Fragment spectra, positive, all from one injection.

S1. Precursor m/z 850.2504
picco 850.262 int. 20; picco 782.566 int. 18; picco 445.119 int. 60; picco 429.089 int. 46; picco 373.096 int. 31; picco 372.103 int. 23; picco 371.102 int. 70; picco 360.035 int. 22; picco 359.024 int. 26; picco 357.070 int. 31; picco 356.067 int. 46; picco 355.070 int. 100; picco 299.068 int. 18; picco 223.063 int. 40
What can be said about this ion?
Reads as siloxane background ion. Observed at 408 s.

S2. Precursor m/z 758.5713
picco 758.570 int. 21 C42H81NO8P+ precursor; picco 185.076 int. 4; picco 184.073 int. 100 C5H15NO4P+
Annotation?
Tentatively the lipid PC 34:2 (C42H80NO8P, [M+H]+). Observed at 361 s.

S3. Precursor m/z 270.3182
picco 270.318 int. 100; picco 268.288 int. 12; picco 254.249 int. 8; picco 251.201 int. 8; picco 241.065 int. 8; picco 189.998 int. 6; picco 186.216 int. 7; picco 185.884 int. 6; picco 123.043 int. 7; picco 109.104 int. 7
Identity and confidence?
Tentative composition C18H40N+. This scan alone may not settle the call. Observed at 409 s.

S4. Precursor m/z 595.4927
picco 593.482 int. 48; picco 592.463 int. 64; picco 579.484 int. 26; picco 577.481 int. 100 C36H65O5+ (H2O lost); picco 560.478 int. 38; picco 559.474 int. 52 C36H63O4+ (2 H2O lost); picco 435.347 int. 41 C27H47O4+; picco 417.336 int. 22; picco 391.358 int. 32 C26H47O2+; picco 295.228 int. 28 C18H31O3+; picco 279.239 int. 30; picco 193.164 int. 15; picco 185.114 int. 15; picco 139.113 int. 19 C9H15O+
Which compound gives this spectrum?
Tentative composition C36H67O6+. Observed at 347 s.

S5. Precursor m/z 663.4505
picco 663.450 int. 100 C42H64O4P+ precursor; picco 660.059 int. 9; picco 608.403 int. 44; picco 607.394 int. 63 C38H56O4P+ (C4H8 lost); picco 552.327 int. 28; picco 551.330 int. 75 C34H48O4P+; picco 497.264 int. 24; picco 496.275 int. 13; picco 495.266 int. 69 C30H40O4P+; picco 439.210 int. 34; picco 409.314 int. 8; picco 383.136 int. 20; picco 327.081 int. 9; picco 158.962 int. 9
Annotation?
[M+H]+ of C42H63O4P; a weak lead is Tris(2,4-di-tert-butylphenyl)phosphate, CC(C)(C)c1ccc(OP(=O)(Oc2ccc(C(C)(C)C)cc2C(C)(C)C)Oc2ccc(C(C)(C)C)cc2C(C)(C)C)c(C(C)(C)C)c1 or something close to it. This scan alone may not settle the call. Observed at 377 s.
Structure candidates for C42H63O4P [M+H]+, most likely first: Tris(2,4-di-tert-butylphenyl)phosphate, CC(C)(C)c1ccc(OP(=O)(Oc2ccc(C(C)(C)C)cc2C(C)(C)C)Oc2ccc(C(C)(C)C)cc2C(C)(C)C)c(C(C)(C)C)c1: 36% | not listed: 64%

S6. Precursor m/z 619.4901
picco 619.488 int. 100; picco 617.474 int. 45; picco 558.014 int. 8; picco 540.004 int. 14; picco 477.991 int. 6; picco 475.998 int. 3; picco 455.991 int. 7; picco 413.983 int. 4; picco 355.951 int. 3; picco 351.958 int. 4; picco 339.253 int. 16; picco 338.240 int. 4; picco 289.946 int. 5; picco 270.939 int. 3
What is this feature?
Tentative composition C36H68NaO6+. Another ion of the same compound would help confirm this. Observed at 357 s.

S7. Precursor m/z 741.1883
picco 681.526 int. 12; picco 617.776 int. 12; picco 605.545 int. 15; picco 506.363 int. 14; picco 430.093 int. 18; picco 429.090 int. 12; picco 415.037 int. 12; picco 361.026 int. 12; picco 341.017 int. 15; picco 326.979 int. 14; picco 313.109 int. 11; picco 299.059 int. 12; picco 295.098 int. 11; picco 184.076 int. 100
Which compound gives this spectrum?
Reads as siloxane background ion. This scan alone may not settle the call. Observed at 384 s.

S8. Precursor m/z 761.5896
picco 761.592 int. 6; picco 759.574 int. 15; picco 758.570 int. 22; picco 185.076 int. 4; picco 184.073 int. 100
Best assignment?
Tentatively the lipid PC 34:1 (C42H82NO8P, [M+H]+). The selected precursor is its M+1 isotope peak. Observed at 359 s.

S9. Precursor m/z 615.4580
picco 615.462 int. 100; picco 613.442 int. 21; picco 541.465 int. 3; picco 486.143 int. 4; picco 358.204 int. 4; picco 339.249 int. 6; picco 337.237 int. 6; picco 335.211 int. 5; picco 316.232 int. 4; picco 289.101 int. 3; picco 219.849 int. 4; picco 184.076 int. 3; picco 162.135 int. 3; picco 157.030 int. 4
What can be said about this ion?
Tentative composition C36H64NaO6+. This scan alone may not settle the call. Observed at 335 s.

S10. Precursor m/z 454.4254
picco 454.428 int. 60 C28H56NO3+ precursor; picco 437.420 int. 31; picco 436.417 int. 100 C28H54NO2+ (H2O lost); picco 414.977 int. 6; picco 414.269 int. 10; picco 413.268 int. 22; picco 270.317 int. 23 C18H40N+; picco 243.100 int. 6; picco 238.101 int. 7; picco 184.132 int. 37 C10H18NO2+; picco 184.103 int. 9; picco 167.123 int. 8; picco 166.121 int. 35 C10H16NO+; picco 85.102 int. 6 C6H13+
What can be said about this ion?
[M+H]+ of C28H55NO3; a weak lead is 10-(octadecylamino)-10-oxodecanoic acid, CCCCCCCCCCCCCCCCCCNC(=O)CCCCCCCCC(=O)O or something close to it. Class: Fatty Acyls. Observed at 353 s.
Structure candidates for C28H55NO3 [M+H]+, most likely first: 10-(octadecylamino)-10-oxodecanoic acid, CCCCCCCCCCCCCCCCCCNC(=O)CCCCCCCCC(=O)O: 62% | not listed: 38%

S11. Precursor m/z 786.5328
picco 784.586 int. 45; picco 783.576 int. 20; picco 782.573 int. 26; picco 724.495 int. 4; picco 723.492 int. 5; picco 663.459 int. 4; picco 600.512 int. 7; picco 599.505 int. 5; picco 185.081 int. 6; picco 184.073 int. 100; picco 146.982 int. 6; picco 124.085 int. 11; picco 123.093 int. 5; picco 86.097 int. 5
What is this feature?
Ion C42H77NO10P+, likely [M+H]+ of C42H76NO10P; structure open. Observed at 379 s.

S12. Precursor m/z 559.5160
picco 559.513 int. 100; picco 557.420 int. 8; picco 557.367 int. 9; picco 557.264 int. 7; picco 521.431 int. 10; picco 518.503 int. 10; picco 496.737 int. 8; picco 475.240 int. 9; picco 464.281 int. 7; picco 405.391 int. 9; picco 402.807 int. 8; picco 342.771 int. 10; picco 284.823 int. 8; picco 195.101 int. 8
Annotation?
Tentative composition C34H68N2NaO2+. Another ion of the same compound would help confirm this. Observed at 358 s.

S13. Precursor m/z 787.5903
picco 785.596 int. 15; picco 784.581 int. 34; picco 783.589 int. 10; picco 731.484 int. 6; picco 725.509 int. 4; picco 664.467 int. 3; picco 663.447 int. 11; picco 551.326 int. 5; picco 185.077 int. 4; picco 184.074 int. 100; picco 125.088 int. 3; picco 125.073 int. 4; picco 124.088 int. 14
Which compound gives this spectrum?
Tentative composition C43H84N2O8P+. Observed at 380 s.

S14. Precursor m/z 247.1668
picco 247.164 int. 18 C12H19N6+ precursor; picco 231.136 int. 7 C11H15N6+ (CH4 lost); picco 206.157 int. 4; picco 189.113 int. 5 C10H13N4+ (C2H6N2 lost); picco 165.111 int. 18; picco 148.087 int. 7 C8H10N3+ (C4H9N3 lost); picco 125.089 int. 23; picco 124.086 int. 100 C6H10N3+; picco 102.950 int. 5
What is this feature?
Tentative composition C12H19N6+. This scan alone may not settle the call. Observed at 372 s.

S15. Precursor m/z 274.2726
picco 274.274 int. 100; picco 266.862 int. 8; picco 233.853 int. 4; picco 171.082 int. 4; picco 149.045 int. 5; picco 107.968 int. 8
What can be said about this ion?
Tentative composition C16H36NO2+. This scan alone may not settle the call. Observed at 412 s.

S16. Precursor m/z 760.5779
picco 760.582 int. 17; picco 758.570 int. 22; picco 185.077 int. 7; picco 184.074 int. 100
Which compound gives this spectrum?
Tentatively the lipid PC 34:1 (C42H82NO8P, [M+H]+). This scan alone may not settle the call. Observed at 364 s.

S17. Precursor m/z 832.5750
picco 832.583 int. 46 C46H84NNaO8P+ precursor; picco 775.518 int. 4 C43H77NaO8P+ (C3H7N lost); picco 774.509 int. 9 C42H74NNaO8P+ (C4H10 lost); picco 773.508 int. 16 C43H75NaO8P+ (C3H9N lost); picco 650.525 int. 3; picco 649.520 int. 15; picco 185.074 int. 5; picco 184.073 int. 100
Which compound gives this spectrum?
Tentative composition C46H84NNaO8P+. Class: Glycerophospholipids. Observed at 349 s.

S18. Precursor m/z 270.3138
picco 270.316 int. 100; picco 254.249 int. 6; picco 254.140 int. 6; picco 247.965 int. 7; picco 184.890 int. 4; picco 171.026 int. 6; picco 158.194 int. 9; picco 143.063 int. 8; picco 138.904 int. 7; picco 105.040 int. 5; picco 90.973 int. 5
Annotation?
Tentative composition C18H40N+. This scan alone may not settle the call. Observed at 411 s.

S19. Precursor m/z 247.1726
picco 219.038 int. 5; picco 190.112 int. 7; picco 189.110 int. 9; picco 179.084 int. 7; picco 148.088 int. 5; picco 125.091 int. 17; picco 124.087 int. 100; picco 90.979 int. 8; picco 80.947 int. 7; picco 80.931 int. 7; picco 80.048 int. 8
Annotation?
Tentative composition C16H23O2+. This scan alone may not settle the call. Observed at 392 s.

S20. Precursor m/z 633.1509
picco 633.150 int. 100 C27H30NaO16+ precursor; picco 631.463 int. 5; picco 631.401 int. 7; picco 447.122 int. 3 C20H24NaO10+; picco 374.109 int. 3; picco 373.103 int. 3 C21H18NaO5+; picco 372.104 int. 3; picco 371.100 int. 5; picco 358.075 int. 3; picco 357.067 int. 5; picco 356.069 int. 3; picco 331.101 int. 7; picco 223.064 int. 8; picco 131.103 int. 4
What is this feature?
Tentative composition C27H30NaO16+. Another ion of the same compound would help confirm this. Observed at 344 s.

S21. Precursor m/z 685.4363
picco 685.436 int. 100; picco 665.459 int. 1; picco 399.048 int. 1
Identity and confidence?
Tentative composition C42H63NaO4P+. Another ion of the same compound would help confirm this. Observed at 378 s.

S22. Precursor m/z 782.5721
picco 782.569 int. 100 C44H81NO8P+ precursor; picco 780.559 int. 5; picco 779.501 int. 2; picco 724.496 int. 9 C40H71NO8P+ (C4H10 lost); picco 723.494 int. 18 C41H72O8P+ (C3H9N lost); picco 722.477 int. 3; picco 600.518 int. 4; picco 599.490 int. 12; picco 578.520 int. 5; picco 577.522 int. 3 C37H69O4+; picco 526.317 int. 2; picco 467.249 int. 2; picco 184.074 int. 34; picco 146.981 int. 14
Best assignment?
Tentative composition C44H81NO8P+. Class: Glycerophospholipids. Observed at 403 s.

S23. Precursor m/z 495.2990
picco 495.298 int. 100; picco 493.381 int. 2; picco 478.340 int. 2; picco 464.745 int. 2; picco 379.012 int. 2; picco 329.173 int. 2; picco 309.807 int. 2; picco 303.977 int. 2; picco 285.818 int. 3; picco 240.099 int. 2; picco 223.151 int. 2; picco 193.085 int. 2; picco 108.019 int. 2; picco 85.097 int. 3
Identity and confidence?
Composition C29H45NaO3P+; not identified further. Another ion of the same compound would help confirm this. Observed at 354 s.

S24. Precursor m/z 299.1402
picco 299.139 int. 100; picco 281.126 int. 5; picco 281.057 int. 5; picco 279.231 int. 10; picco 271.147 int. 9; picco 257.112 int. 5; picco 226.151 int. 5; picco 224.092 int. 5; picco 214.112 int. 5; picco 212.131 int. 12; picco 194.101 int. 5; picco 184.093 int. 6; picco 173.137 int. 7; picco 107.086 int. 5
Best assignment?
Tentative composition C17H19N2O3+. This scan alone may not settle the call. Observed at 346 s.

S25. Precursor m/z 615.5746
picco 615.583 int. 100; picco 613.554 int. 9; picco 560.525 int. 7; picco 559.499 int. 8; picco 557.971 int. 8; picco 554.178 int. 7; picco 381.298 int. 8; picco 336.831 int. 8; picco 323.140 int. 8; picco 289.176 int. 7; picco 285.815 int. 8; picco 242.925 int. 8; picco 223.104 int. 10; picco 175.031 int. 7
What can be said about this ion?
Tentative composition C38H76N2NaO2+. Another ion of the same compound would help confirm this. Observed at 370 s.

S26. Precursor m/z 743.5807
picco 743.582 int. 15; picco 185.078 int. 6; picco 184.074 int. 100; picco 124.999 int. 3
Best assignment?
Probably PC O-34:3, C42H80NO7P, as [M+H]+. The selected precursor is its M+1 isotope peak. Observed at 337 s.

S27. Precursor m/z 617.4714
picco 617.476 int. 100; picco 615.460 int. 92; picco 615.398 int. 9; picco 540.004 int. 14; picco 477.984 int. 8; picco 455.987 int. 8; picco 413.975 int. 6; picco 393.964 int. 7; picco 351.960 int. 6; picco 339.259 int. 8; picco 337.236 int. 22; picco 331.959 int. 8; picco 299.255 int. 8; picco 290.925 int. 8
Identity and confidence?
Tentative composition C36H66NaO6+. This scan alone may not settle the call. Observed at 341 s.

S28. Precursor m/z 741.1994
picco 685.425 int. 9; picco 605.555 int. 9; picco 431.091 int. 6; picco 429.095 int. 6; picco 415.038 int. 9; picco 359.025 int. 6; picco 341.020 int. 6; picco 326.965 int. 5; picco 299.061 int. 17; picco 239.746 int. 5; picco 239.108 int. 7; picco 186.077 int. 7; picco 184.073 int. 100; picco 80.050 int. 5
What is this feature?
Reads as siloxane background ion. This scan alone may not settle the call. Observed at 385 s.

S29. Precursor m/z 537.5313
picco 537.537 int. 86 C34H69N2O2+ precursor; picco 535.434 int. 3; picco 519.525 int. 3; picco 301.318 int. 4; picco 300.310 int. 14; picco 299.305 int. 51 C18H39N2O+; picco 283.284 int. 29; picco 282.280 int. 100 C18H36NO+; picco 281.296 int. 31 C18H37N2+; picco 138.932 int. 3
What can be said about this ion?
[M+H]+ of C34H68N2O2; a weak lead is N-[2-(hexadecanoylamino)ethyl]hexadecanamide, CCCCCCCCCCCCCCCC(=O)NCCNC(=O)CCCCCCCCCCCCCCC or something close to it. Class: Fatty Acyls. Observed at 362 s.
Structure candidates for C34H68N2O2 [M+H]+, most likely first: N-[2-(hexadecanoylamino)ethyl]hexadecanamide, CCCCCCCCCCCCCCCC(=O)NCCNC(=O)CCCCCCCCCCCCCCC: 65% | not listed: 35%

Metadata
Sample origin: Homo sapiens
MS platform: maXis
Preparation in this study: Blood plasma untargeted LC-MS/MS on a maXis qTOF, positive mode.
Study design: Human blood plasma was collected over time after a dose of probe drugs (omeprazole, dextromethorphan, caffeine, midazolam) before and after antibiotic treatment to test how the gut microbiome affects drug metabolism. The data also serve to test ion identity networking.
Method: LC-MS/MS positive mode maXis
Treatment: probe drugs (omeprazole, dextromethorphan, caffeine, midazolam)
Clinical group: after antibiotics
Time: 005 min after dosing
Material: blood plasma
Dataset: INN - Drug Metabolism Blood
Keywords: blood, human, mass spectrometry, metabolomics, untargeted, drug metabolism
